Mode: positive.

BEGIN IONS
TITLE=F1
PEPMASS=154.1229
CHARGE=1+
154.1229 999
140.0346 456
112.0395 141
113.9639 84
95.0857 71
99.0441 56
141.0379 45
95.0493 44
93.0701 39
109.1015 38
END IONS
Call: Best ion formula, uncertain: C9H16NO+. It comes off at 1.8 min.

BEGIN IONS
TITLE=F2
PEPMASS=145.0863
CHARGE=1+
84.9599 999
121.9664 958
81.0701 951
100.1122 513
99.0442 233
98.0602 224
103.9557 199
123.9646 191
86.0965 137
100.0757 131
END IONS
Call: Precursor loses C2H6O to 99.0442, CH2O2 + H2O to 81.0701. By mass alone: 100.0757 C5H10NO+, 99.0442 C5H7O2+, 98.0602 C5H8NO+, 81.0701 C6H9+. It comes off at 1.8 min.

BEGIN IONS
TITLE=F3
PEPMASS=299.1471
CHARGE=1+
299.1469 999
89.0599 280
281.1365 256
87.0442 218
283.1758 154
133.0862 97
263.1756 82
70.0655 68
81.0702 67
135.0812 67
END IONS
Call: Precursor loses H2O to 281.1365. By mass alone: 135.0812 C9H11O+, 133.0862 C6H13O3+, 89.0599 C4H9O2+, 87.0442 C4H7O2+, 81.0702 C6H9+, 70.0655 C4H8N+. Commonly read as 133.0862 (polyethylene glycol unit), 89.0599 (polyethylene glycol unit), 70.0655 (proline immonium), though other structures fit. It comes off at 1.8 min.

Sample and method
Organism: Homo sapiens
Mass spectrometer: Q Exactive
Study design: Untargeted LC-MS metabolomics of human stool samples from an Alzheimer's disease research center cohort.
Material: stool
Project: U19 Stanford ADRC Samples
